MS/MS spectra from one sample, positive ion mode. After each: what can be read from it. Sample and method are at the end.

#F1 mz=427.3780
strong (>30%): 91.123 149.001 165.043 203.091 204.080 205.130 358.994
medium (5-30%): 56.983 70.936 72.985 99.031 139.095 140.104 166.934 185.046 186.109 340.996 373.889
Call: The ion is C26H51O4+. This scan alone may not settle the call. Much of the strong signal is not assigned to this ion. tR 52.8 min.

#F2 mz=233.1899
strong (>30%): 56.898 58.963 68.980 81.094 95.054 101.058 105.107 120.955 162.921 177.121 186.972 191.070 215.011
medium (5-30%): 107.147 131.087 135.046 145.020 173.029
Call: Best ion formula, uncertain: C16H25O+. Much of the strong signal is not assigned to this ion. tR 52.7 min.

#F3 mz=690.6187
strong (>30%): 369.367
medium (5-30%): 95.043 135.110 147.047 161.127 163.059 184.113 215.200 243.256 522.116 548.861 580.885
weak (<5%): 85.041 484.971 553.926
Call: Best ion formula, uncertain: C47H80NO2+. Much of the strong signal is not assigned to this ion. tR 52.8 min.

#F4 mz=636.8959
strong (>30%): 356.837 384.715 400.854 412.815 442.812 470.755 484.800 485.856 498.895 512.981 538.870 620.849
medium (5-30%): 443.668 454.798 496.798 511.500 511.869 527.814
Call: Reads as inorganic or metal-containing ion. Estimated probability 0.65. tR 52.8 min.

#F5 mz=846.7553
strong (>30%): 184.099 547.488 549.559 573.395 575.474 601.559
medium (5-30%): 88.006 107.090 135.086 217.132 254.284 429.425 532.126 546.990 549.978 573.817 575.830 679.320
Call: Best ion formula, uncertain: C53H100NO6+. Much of the strong signal is not assigned to this ion. tR 52.7 min.

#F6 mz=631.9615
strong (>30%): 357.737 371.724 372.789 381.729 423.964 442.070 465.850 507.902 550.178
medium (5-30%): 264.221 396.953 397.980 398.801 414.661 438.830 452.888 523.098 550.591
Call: Reads as inorganic or metal-containing ion. Estimated probability 0.65. tR 52.8 min.

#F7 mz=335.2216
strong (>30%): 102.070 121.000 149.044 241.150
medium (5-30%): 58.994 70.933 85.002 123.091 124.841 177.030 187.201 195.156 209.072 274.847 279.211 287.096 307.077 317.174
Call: No confident match or formula. tR 52.7 min.

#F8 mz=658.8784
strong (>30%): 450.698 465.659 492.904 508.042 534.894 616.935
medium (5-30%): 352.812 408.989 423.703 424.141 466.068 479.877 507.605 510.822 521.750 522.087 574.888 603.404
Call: Reads as inorganic or metal-containing ion. Estimated probability 0.65. tR 52.8 min.

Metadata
Source: Homo sapiens
Instrument: Orbitrap Eclipse
Study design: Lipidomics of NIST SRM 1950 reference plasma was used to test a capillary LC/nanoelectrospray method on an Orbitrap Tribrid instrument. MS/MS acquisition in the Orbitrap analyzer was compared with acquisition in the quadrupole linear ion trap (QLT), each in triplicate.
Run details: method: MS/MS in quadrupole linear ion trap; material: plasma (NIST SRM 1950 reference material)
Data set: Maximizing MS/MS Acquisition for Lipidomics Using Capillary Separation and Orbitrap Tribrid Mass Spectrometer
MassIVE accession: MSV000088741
